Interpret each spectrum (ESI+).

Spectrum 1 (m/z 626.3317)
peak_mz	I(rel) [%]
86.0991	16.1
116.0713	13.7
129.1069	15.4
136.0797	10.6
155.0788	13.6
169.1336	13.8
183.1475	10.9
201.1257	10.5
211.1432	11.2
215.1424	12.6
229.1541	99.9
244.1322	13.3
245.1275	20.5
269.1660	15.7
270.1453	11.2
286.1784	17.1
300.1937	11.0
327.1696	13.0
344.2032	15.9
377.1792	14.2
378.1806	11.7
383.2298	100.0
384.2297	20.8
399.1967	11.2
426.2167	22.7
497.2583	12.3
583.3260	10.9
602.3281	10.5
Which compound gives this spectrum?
Neutral losses: HNCO to 583.3260. By mass alone: 116.0713 C5H10NO2+. Observed at 4.6 min.

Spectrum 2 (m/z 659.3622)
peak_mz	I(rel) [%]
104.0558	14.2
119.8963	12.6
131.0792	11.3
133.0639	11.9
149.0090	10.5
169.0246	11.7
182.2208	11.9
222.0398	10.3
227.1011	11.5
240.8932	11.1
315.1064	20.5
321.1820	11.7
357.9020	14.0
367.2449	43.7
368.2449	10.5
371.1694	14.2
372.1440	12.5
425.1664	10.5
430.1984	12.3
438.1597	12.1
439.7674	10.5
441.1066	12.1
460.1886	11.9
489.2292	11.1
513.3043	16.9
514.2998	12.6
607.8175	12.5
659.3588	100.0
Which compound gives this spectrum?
Tentative composition C31H56NaO13+. Observed at 6.6 min.

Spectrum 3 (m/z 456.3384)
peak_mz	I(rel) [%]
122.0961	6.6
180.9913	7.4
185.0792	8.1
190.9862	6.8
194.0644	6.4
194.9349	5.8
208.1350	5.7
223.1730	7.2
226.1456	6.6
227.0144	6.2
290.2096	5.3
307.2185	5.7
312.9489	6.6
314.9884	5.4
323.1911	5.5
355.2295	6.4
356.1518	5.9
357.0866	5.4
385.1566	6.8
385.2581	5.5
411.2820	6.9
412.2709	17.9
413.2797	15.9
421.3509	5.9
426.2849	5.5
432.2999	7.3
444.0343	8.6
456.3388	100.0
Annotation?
C31H42N3+; most likely C31H42N3 as [M]+. No structure assigned. Observed at 7.9 min.

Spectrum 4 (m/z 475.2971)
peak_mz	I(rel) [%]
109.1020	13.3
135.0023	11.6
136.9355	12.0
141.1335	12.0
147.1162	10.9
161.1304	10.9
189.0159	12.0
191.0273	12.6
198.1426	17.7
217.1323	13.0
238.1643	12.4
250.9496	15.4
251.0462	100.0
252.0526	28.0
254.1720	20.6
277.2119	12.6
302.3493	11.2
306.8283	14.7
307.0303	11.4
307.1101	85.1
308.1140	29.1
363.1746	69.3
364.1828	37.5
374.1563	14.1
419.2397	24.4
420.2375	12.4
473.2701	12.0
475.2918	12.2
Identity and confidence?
C28H44O4P+; most likely C28H43O4P as [M+H]+. No structure assigned. Observed at 8.4 min.

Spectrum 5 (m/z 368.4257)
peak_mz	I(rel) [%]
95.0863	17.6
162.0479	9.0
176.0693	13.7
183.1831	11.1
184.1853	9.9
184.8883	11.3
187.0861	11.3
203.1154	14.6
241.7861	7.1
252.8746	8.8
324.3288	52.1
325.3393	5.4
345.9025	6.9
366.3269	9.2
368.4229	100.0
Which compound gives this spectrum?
Tentative composition C25H54N+. This scan alone may not settle the call. Observed at 9.4 min.

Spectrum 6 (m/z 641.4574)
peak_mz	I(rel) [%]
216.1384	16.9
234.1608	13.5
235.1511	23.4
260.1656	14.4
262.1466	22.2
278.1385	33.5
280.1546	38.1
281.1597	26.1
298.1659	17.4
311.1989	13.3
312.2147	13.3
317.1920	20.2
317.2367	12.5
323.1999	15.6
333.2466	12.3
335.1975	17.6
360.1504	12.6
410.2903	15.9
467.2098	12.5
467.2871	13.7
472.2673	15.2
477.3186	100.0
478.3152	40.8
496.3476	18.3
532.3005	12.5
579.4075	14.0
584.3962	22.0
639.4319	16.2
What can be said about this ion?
No confident match or formula. Observed at 9.7 min.

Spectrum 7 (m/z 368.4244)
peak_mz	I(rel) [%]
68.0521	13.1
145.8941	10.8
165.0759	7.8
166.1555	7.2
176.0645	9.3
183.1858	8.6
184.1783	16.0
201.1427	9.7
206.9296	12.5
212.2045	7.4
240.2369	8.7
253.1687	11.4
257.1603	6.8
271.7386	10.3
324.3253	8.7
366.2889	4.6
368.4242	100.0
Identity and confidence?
Tentative composition C25H54N+. This scan alone may not settle the call. Observed at 9.7 min.

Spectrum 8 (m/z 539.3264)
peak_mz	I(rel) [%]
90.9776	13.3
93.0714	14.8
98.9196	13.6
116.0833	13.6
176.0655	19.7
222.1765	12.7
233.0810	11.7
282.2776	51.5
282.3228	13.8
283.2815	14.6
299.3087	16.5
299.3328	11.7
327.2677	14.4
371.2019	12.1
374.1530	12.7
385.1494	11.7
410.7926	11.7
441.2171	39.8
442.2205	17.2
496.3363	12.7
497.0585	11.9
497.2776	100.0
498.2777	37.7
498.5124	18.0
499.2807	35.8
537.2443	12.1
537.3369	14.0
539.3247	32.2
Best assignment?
Composition C31H49NaO4P+; not identified further. This ion alone may not settle the call. Much of the strong signal is not assigned to this ion. Observed at 10.4 min.

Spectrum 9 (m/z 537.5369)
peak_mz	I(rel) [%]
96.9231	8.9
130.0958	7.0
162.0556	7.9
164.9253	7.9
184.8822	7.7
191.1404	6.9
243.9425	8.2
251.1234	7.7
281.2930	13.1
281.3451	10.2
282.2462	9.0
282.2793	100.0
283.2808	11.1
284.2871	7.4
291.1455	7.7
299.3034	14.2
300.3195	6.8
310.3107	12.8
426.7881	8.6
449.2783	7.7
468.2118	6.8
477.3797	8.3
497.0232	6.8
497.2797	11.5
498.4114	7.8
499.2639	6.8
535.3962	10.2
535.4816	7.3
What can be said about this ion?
Tentative composition C34H69N2O2+. This scan alone may not settle the call. Observed at 10.5 min.
Peaks:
- 310.3107 C20H40NO+
- 299.3034 C18H39N2O+
- 282.2793 C18H36NO+
- 281.2930 C18H37N2+
Chance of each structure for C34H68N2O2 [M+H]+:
- N-[2-(hexadecanoylamino)ethyl]hexadecanamide, CCCCCCCCCCCCCCCC(=O)NCCNC(=O)CCCCCCCCCCCCCCC (15%)
- 2-hexyl-N-[2-(2-hexyldecanoylamino)ethyl]decanamide, CCCCCCCCC(CCCCCC)C(=O)NCCNC(=O)C(CCCCCC)CCCCCCCC (3%)
- not listed (82%)

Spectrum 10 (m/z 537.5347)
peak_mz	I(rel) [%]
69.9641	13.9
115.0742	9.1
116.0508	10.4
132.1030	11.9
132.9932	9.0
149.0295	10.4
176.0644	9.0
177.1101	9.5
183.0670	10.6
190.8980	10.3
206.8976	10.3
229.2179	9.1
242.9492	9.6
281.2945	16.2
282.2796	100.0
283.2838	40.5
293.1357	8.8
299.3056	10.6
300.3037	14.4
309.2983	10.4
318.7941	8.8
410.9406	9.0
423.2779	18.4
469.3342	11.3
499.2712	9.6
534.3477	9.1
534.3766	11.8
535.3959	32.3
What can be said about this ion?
Tentative composition C34H69N2O2+. This scan alone may not settle the call. Observed at 10.7 min.
Peaks:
- 299.3056 C18H39N2O+
- 282.2796 C18H36NO+
- 281.2945 C18H37N2+
- 115.0742 C6H11O2+
Chance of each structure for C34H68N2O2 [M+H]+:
- N-[2-(hexadecanoylamino)ethyl]hexadecanamide, CCCCCCCCCCCCCCCC(=O)NCCNC(=O)CCCCCCCCCCCCCCC (15%)
- not listed (85%)

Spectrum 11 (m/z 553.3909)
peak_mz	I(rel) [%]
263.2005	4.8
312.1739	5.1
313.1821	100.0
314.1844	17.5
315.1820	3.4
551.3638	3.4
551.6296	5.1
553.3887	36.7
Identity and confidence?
Tentative composition C30H58NaO5S+. Observed at 10.9 min.
Peaks:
- 553.3887 C30H58NaO5S+ precursor
- 263.2005 C17H27O2+
Chance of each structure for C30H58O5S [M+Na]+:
- Didodecyl 3,3'-sulphinylbispropionate, CCCCCCCCCCCCOC(=O)CC[S+]([O-])CCC(=O)OCCCCCCCCCCCC (37%)
- not listed (63%)

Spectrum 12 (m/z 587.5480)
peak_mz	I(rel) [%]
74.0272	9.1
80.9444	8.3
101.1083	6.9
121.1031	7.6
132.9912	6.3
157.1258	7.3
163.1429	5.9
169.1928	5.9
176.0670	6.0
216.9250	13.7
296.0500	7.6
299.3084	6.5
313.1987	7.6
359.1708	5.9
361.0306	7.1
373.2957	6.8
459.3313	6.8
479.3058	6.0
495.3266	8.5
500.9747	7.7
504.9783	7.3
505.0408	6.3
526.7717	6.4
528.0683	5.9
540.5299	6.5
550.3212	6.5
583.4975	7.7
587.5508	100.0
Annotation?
Tentative composition C36H72N2NaO2+. This ion alone may not settle the call. Observed at 10.9 min.

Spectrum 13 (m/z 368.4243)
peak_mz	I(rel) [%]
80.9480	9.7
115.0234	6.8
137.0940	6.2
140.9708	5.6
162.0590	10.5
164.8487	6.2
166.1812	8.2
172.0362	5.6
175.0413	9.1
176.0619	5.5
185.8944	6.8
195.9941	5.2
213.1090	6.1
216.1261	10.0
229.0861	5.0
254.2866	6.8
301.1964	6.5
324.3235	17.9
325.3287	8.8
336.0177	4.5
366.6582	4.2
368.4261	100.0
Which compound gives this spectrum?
Tentative composition C25H54N+. This scan alone may not settle the call. Observed at 11.5 min.

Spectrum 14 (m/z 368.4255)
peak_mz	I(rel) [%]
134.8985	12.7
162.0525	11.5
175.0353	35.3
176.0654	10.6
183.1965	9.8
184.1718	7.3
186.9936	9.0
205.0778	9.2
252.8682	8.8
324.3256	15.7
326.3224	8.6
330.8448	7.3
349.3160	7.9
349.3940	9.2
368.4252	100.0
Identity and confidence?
Tentative composition C25H54N+. Observed at 11.6 min.

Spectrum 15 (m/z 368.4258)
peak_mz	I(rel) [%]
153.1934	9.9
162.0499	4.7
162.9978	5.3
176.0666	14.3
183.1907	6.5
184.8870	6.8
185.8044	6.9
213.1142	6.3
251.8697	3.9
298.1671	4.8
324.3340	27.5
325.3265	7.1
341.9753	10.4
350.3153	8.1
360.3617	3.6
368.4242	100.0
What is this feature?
Tentative composition C25H54N+. This scan alone may not settle the call. Observed at 11.6 min.

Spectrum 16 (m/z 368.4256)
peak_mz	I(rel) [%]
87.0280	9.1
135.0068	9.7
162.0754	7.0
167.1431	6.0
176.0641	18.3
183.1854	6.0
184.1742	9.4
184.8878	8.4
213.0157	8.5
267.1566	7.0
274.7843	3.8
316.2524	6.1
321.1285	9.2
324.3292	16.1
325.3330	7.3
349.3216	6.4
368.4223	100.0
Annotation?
Tentative composition C25H54N+. This scan alone may not settle the call. Observed at 12.0 min.

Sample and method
Species named by the depositors: Homo sapiens
Instrument: maXis
Preparation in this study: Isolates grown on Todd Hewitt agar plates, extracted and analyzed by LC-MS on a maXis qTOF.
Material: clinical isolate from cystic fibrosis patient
Medium: Todd Hewitt agar
Dataset: CF Strains Todd Hewitt Agar
Tags: Cystic fibrosis, bacterial isolates
MassIVE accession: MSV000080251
